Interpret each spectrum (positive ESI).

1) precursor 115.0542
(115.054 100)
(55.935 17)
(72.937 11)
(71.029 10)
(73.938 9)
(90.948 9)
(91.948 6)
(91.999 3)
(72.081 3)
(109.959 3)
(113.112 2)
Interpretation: Likely inorganic or metal-containing ion. This scan alone may not settle the call. Confidence 0.78. Eluted at 4.4 min.

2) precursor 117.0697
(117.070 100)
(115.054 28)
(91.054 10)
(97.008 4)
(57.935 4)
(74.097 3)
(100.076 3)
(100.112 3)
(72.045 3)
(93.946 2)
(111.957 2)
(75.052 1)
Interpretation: Composition C9H9+; not identified further. Eluted at 4.4 min.

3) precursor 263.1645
(263.164 100) C16H23O3+ (precursor)
(64.978 12)
(207.102 11) C12H15O3+ (loss of C4H8)
(93.070 11) C7H9+
(133.101 10) C10H13+
(161.096 10) C11H13O+
(147.080 10) C10H11O+
(81.070 9) C6H9+
(149.097 9) C10H13O+
(123.081 8) C8H11O+
(105.070 7) C8H9+
(189.090 7) C12H13O2+ (loss of C4H10O)
(203.143 7) C14H19O+ (loss of C2H4O2)
(129.070 7) C10H9+
(95.086 7) C7H11+
(119.086 6) C9H11+
(79.054 6) C6H7+
(135.080 6) C9H11O+
Interpretation: Composition C16H23O3+; not identified further. Confidence 1.00. Eluted at 4.7 min.

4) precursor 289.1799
(90.977 100)
(289.181 39) C18H25O3+ (precursor)
(149.060 37) C9H9O2+
(107.085 24) C8H11+
(247.169 23) C16H23O2+ (loss of C2H2O)
(220.935 22)
(167.107 20) C10H15O2+
(125.096 18) C8H13O+
(121.101 15) C9H13+
(149.096 13) C10H13O+
(107.049 11) C7H7O+
(81.070 9) C6H9+
(229.160 9)
(189.092 8)
(105.070 7) C8H9+
(131.085 7) C10H11+
(139.113 7) C9H15O+
(109.065 6) C7H9O+
Interpretation: C18H25O3+; most likely C18H24O3 as [M+H]+. No structure assigned. Confidence 0.86. Eluted at 4.8 min.

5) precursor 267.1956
(267.196 100) C16H27O3+ (precursor)
(249.185 79) C16H25O2+ (loss of H2O)
(137.096 52) C9H13O+
(57.070 34) C4H9+
(85.065 33) C5H9O+
(95.086 27) C7H11+
(123.080 26) C8H11O+
(81.070 15) C6H9+
(93.070 11) C7H9+
(107.086 11) C8H11+
(125.096 9) C8H13O+
(133.101 9) C10H13+
(79.054 8) C6H7+
(121.101 8) C9H13+
(67.055 8) C5H7+
(97.101 8) C7H13+
(69.070 7) C5H9+
(119.086 7) C9H11+
Interpretation: C16H27O3+; most likely C16H26O3 as [M+H]+. No structure assigned. Confidence 0.81. Eluted at 4.8 min.
Possible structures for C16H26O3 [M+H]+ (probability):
9-(5-propylfuran-2-yl)nonanoic acid, CCCc1ccc(CCCCCCCCC(=O)O)o1 18%
5-Butyl-2-furanoctanoic acid, CCCCc1ccc(CCCCCCCC(=O)O)o1 13%
other 69%

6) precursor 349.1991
(349.199 100) C18H30NaO5+ (precursor)
(113.060 23) C6H9O2+
(183.063 22) C7H12NaO4+
(114.063 12)
(331.190 4)
(214.118 4)
(81.070 4) C6H9+
(72.033 3)
(55.013 3)
(85.882 3)
Interpretation: Ion formula probably C18H30NaO5+. This scan alone may not settle the call. Confidence 0.72. Eluted at 4.9 min.

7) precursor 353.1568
(353.157 100) C16H26NaO7+ (precursor)
(57.070 10) C4H9+
(119.085 6) C9H11+
Interpretation: [M+Na]+ of C16H26O7, probably Tetraethylene glycol dimethacrylate, C=C(C)C(=O)OCCOCCOCCOCCOC(=O)C(=C)C. Another ion of the same compound would help confirm this. Confidence 0.77. Eluted at 4.9 min.

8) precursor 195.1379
(136.047 100)
(81.070 68) C6H9+
(135.117 57) C10H15+ (loss of C2H4O2)
(93.070 55) C7H9+
(95.086 44) C7H11+
(195.138 40) C12H19O2+ (precursor)
(67.055 37) C5H7+
(81.034 32) C5H5O+
(135.044 31)
(149.133 28) C11H17+ (loss of CH2O2)
(107.086 27) C8H11+ (loss of C4H8O2)
(133.101 25) C10H13+ (loss of C2H6O2)
(58.066 24)
(159.117 22) C12H15+ (loss of 2 H2O)
(91.054 21) C7H7+
(131.085 19) C10H11+ (loss of C2H8O2)
(135.080 17) C9H11O+ (loss of C3H8O)
(83.049 16) C5H7O+
Interpretation: Composition C12H19O2+; not identified further. Confidence 1.00. Eluted at 5.0 min.

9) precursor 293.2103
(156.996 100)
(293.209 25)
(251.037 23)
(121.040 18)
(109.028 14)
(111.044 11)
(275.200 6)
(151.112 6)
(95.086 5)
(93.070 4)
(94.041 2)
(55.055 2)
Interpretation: Ion formula probably C18H29O3+. This scan alone may not settle the call. Much of the strong signal is not assigned to this ion. Eluted at 5.1 min.

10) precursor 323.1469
(323.147 100) C15H24NaO6+ (precursor)
(231.174 15)
(133.101 13) C10H13+
(147.117 12) C11H15+
(213.164 11)
(121.101 11) C9H13+
(93.070 8) C7H9+
(119.086 8) C9H11+
(251.126 7) C12H20NaO4+ (loss of C3H4O2)
(95.085 7) C7H11+
(135.116 6) C10H15+
(304.357 5)
(203.180 5)
(145.101 4) C11H13+
(157.101 4) C12H13+
(145.809 4)
(112.065 4)
(79.054 4) C6H7+
Interpretation: Ion formula probably C15H24NaO6+. This scan alone may not settle the call. Confidence 0.76. Eluted at 5.2 min.

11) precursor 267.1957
(267.196 100) C16H27O3+ (precursor)
(249.185 78) C16H25O2+ (loss of H2O)
(137.096 60) C9H13O+
(57.070 40) C4H9+
(85.065 40) C5H9O+
(95.086 39) C7H11+
(123.081 36) C8H11O+
(81.070 23) C6H9+
(67.055 17) C5H7+
(93.070 14) C7H9+
(79.054 14) C6H7+
(107.086 13) C8H11+
(149.096 13) C10H13O+
(139.112 12) C9H15O+
(97.101 12) C7H13+
(121.101 11) C9H13+
(125.096 11) C8H13O+
(133.101 11) C10H13+
Interpretation: C16H27O3+; most likely C16H26O3 as [M+H]+. No structure assigned. Confidence 0.80. Eluted at 5.2 min.
Possible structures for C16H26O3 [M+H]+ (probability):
9-(5-propylfuran-2-yl)nonanoic acid, CCCc1ccc(CCCCCCCCC(=O)O)o1 18%
5-Butyl-2-furanoctanoic acid, CCCCc1ccc(CCCCCCCC(=O)O)o1 13%
other 69%

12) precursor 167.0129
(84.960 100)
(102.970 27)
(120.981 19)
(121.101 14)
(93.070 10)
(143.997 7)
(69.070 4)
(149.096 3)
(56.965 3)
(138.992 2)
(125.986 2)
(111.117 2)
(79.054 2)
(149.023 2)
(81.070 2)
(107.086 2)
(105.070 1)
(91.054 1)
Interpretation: Likely inorganic or metal-containing ion. Confidence 0.80. Eluted at 5.3 min.

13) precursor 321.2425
(303.232 100) C20H31O2+ (loss of H2O)
(275.235 30)
(135.117 18) C10H15+
(163.112 14) C11H15O+
(321.242 13) C20H33O3+ (precursor)
(109.101 9) C8H13+
(147.117 7) C11H15+
(273.749 6)
(121.101 5) C9H13+
(250.964 5)
(62.007 5)
(194.170 5)
(133.101 5) C10H13+
(69.070 5) C5H9+
Interpretation: Tentatively 12,15-Epoxy-13,14-dimethyloctadeca-12,14,16-trienoic acid, CC=Cc1oc(CCCCCCCCCCC(=O)O)c(C)c1C or a related isomer (C20H32O3, [M+H]+). Confidence 0.54. Eluted at 5.4 min.
Possible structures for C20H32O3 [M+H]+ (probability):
12,15-Epoxy-13,14-dimethyloctadeca-12,14,16-trienoic acid, CC=Cc1oc(CCCCCCCCCCC(=O)O)c(C)c1C 54%
6-Oxocativic acid, CC1=CC(=O)C2C(C)(C)CCCC2(C)C1CCC(C)CC(=O)O 6%
other 40%

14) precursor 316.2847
(316.285 100) C18H38NO3+ (precursor)
(87.044 92) C4H7O2+
(256.264 60) C16H34NO+ (loss of C2H4O2)
(88.076 14) C4H10NO+
(102.091 9) C5H12NO+
(133.918 7)
(154.146 6)
(89.978 5)
Interpretation: Tentatively 2-[dodecyl(2-hydroxyethyl)amino]ethyl acetate, CCCCCCCCCCCCN(CCO)CCOC(C)=O or a related isomer (C18H37NO3, [M+H]+). Confidence 0.51. Eluted at 5.4 min.
Possible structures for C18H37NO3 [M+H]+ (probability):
2-[dodecyl(2-hydroxyethyl)amino]ethyl acetate, CCCCCCCCCCCCN(CCO)CCOC(C)=O 35%
other 65%

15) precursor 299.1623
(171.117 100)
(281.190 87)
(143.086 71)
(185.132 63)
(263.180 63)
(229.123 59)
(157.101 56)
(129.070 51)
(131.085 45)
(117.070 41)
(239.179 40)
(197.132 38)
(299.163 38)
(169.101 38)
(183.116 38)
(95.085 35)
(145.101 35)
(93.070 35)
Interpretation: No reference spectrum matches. No formula scored well. Fragments with one fitting formula: 171.117 C13H15+, 169.101 C13H13+, 157.101 C12H13+, 145.101 C11H13+, 143.086 C11H11+, 131.085 C10H11+, 129.070 C10H9+, 117.070 C9H9+, 95.085 C7H11+, 93.070 C7H9+. Eluted at 5.7 min.

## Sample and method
Source given for the study: environmental samples
Acquired on: Q Exactive
Preparation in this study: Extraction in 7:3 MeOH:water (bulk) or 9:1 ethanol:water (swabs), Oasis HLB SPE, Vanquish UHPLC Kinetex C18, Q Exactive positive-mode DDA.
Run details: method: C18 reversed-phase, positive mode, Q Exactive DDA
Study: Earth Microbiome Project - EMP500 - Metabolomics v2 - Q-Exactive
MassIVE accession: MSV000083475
